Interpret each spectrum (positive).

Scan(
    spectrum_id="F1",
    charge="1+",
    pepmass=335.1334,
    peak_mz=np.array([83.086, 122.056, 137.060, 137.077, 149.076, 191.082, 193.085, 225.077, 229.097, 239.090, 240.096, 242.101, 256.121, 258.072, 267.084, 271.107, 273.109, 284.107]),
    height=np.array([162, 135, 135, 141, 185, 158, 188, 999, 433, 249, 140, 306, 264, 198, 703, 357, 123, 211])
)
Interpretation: Low-mass fragments fit 83.086 C6H11+.

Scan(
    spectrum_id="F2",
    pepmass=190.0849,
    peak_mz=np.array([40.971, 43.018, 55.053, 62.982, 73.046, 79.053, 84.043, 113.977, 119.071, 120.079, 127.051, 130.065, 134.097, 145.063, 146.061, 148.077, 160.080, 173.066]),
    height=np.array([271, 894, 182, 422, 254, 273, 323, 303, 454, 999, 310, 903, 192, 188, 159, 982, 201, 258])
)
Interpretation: Mass differences fit CH3NO to 145.063. Low-mass fragments fit 130.065 C9H8N+, 43.018 C2H3O+.

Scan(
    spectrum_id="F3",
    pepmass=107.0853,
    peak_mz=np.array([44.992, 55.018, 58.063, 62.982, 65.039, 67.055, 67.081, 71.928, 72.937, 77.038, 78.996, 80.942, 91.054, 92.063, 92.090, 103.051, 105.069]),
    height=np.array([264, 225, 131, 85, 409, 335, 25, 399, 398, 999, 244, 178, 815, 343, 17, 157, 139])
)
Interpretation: Mass differences fit C3H6 to 65.039. Peaks explained: 91.054 C7H7+, 77.038 C6H5+, 67.055 C5H7+, 65.039 C5H5+. Ion formula probably C8H11+.

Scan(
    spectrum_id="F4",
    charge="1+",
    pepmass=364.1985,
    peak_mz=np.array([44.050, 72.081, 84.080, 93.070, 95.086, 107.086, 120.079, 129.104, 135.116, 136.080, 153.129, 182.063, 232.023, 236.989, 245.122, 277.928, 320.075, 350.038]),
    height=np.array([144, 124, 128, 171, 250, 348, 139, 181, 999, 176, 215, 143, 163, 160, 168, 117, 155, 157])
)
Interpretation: Low-mass fragments fit 95.086 C7H11+, 93.070 C7H9+, 84.080 C5H10N+, 72.081 C4H10N+.

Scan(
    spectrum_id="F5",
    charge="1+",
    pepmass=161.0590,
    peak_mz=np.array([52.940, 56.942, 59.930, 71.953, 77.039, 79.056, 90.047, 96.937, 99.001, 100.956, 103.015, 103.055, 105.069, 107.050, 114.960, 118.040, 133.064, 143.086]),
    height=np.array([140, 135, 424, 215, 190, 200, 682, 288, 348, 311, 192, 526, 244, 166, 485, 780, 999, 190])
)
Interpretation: Mass differences fit CO to 133.064. Ion formula probably C10H9O2+. This spectrum alone may not be enough to confirm it.

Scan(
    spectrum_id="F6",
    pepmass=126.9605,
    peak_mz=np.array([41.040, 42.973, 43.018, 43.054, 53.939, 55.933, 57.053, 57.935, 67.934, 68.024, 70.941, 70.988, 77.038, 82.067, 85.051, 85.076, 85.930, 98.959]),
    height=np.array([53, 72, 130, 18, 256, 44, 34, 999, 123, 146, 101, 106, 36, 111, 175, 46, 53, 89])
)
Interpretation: Reads as inorganic or metal-containing ion.

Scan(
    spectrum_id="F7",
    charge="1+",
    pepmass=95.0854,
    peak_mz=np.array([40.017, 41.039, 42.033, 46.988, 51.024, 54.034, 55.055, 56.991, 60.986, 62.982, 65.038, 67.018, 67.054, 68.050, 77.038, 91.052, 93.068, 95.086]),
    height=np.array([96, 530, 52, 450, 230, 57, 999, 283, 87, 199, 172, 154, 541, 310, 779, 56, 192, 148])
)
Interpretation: Mass differences fit C2H4 to 67.054. Ion formula C7H11+; adduct and structure open. A better scan would help confirm this.

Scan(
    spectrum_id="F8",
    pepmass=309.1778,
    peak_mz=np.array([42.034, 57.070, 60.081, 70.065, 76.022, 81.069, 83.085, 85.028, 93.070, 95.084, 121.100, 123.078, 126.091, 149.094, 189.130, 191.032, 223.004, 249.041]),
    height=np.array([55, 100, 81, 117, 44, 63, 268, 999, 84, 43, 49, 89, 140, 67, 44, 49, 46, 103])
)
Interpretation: Low-mass fragments fit 126.091 C7H12NO+, 93.070 C7H9+, 85.028 C4H5O2+, 83.085 C6H11+, 70.065 C4H8N+.

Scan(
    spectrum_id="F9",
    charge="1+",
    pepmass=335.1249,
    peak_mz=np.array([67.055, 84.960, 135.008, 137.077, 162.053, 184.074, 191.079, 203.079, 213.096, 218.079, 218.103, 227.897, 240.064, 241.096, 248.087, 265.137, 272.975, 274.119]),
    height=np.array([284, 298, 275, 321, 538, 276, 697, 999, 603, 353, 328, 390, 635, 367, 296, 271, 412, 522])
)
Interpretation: Low-mass fragments fit 67.055 C5H7+.

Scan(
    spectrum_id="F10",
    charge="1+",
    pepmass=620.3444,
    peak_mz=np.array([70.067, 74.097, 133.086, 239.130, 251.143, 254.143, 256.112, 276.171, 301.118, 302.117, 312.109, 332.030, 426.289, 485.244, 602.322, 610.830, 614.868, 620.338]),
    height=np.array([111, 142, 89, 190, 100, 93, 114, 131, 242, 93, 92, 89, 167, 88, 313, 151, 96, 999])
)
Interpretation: Low-mass fragments fit 133.086 C6H13O3+, 74.097 C4H12N+.

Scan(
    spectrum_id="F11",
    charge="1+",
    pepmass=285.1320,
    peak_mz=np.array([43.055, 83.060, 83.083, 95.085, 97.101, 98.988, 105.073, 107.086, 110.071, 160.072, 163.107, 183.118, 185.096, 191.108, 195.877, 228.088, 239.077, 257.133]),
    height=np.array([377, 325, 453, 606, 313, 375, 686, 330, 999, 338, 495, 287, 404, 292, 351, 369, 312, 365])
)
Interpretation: Low-mass fragments fit 110.071 C5H8N3+, 107.086 C8H11+.

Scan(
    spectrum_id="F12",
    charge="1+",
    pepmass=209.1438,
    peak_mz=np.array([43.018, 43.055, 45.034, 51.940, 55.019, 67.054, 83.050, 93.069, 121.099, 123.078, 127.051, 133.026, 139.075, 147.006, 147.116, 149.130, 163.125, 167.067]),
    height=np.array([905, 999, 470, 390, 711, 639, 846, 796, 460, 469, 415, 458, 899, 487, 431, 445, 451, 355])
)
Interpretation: Not annotated.

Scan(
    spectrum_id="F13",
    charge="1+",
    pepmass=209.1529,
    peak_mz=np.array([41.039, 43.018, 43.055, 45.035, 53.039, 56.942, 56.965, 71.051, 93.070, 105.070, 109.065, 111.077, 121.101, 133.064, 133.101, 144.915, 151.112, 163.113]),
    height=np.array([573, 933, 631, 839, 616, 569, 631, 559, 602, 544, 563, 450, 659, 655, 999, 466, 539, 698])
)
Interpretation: Low-mass fragments fit 133.101 C10H13+, 121.101 C9H13+, 109.065 C7H9O+, 93.070 C7H9+, 43.018 C2H3O+.

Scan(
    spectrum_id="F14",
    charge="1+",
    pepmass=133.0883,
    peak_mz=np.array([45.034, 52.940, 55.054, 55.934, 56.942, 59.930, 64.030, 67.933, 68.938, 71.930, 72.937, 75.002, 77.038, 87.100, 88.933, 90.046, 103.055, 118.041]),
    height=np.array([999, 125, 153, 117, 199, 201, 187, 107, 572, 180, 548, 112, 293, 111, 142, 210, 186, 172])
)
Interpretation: No confident match or formula.

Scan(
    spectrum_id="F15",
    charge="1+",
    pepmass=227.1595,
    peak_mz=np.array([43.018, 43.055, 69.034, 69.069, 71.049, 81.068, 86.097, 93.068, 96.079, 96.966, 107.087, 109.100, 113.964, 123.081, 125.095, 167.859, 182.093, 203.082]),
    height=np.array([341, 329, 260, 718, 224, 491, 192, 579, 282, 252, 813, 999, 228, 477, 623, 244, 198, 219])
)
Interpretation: Unknown.

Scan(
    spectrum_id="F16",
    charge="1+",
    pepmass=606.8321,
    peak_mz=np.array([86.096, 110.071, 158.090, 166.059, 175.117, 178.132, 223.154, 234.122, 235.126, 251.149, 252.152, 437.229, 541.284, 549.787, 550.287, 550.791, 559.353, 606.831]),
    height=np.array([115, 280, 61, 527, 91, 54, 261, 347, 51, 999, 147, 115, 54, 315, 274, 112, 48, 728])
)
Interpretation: Low-mass fragments fit 110.071 C5H8N3+, 86.096 C5H12N+.

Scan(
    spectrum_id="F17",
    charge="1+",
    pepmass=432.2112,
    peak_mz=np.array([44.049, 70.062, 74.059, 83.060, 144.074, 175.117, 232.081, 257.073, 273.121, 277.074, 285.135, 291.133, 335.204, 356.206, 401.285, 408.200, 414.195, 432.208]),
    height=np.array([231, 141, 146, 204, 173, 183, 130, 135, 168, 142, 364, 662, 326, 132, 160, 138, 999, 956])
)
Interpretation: Low-mass fragments fit 44.049 C2H6N+.

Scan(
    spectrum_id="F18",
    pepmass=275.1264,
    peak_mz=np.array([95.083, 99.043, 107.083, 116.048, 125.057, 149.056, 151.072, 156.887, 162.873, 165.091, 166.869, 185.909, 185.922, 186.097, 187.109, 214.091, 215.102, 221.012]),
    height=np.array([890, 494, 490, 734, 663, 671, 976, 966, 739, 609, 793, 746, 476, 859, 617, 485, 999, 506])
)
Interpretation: Not annotated.

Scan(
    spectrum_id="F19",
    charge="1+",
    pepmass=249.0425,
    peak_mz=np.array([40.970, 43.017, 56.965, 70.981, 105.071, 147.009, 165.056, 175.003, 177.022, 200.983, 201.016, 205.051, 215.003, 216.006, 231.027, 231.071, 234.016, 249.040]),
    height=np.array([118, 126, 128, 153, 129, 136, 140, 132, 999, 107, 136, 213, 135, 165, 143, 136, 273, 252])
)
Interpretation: Mass differences fit CO2 to 205.051. Fragment formulas: 177.022 C9H6ClN2+, 43.017 C2H3O+. Ion formula probably C12H10ClN2O2+.

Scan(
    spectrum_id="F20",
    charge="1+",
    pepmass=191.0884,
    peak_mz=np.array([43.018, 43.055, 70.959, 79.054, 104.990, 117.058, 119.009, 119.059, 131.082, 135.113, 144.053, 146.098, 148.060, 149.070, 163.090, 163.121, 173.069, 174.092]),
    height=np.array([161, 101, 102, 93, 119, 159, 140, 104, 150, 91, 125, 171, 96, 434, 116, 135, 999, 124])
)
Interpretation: Low-mass fragments fit 148.060 C5H10NO4+, 79.054 C6H7+.

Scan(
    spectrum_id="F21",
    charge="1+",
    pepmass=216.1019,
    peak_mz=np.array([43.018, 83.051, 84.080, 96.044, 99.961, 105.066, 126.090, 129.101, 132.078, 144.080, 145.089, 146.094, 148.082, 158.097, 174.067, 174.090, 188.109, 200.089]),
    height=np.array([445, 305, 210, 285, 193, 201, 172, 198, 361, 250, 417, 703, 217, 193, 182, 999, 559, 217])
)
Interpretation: Mass differences fit C2H2O to 174.090. C13H14NO2+; most likely C13H13NO2 as [M+H]+. No structure assigned.

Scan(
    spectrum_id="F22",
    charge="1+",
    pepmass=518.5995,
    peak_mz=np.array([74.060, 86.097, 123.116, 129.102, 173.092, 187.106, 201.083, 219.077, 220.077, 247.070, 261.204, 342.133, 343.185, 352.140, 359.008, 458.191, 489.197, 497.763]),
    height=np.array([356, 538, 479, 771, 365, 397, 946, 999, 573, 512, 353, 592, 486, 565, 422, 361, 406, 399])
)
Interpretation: Low-mass fragments fit 173.092 C7H13N2O3+, 129.102 C6H13N2O+, 74.060 C3H8NO+.

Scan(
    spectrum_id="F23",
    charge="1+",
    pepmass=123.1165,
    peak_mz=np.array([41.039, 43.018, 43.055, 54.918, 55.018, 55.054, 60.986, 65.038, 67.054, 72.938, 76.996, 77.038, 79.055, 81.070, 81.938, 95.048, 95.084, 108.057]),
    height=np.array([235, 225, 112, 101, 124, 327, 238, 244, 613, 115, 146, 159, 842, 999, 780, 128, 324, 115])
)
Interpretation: Mass differences fit C2H4 to 95.084, C3H6 to 81.070, C4H8 to 67.054, C5H8 to 55.054. Peaks explained: 81.070 C6H9+, 79.055 C6H7+, 67.054 C5H7+, 65.038 C5H5+, 55.054 C4H7+, 41.039 C3H5+. Ion formula probably C9H15+.

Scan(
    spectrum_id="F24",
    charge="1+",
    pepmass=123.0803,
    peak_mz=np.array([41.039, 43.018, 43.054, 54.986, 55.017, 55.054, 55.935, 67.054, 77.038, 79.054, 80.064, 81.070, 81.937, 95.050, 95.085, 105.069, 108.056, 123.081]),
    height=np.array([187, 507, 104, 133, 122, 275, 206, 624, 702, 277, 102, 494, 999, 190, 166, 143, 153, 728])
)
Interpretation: Mass differences fit CO to 95.085, C2H4 to 95.050, C2H2O to 81.070, C2H6O to 77.038. C8H11O+; most likely C8H10O as [M+H]+. No structure assigned.

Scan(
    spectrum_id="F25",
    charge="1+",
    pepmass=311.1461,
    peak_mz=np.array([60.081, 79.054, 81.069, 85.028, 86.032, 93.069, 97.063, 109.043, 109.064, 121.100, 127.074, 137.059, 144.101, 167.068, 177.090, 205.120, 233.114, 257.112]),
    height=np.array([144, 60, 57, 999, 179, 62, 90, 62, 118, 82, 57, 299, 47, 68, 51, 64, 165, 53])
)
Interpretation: Low-mass fragments fit 85.028 C4H5O2+, 60.081 C3H10N+.

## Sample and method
Source: Homo sapiens
Mass spectrometer: 6545 Q-TOF LC/MS
Study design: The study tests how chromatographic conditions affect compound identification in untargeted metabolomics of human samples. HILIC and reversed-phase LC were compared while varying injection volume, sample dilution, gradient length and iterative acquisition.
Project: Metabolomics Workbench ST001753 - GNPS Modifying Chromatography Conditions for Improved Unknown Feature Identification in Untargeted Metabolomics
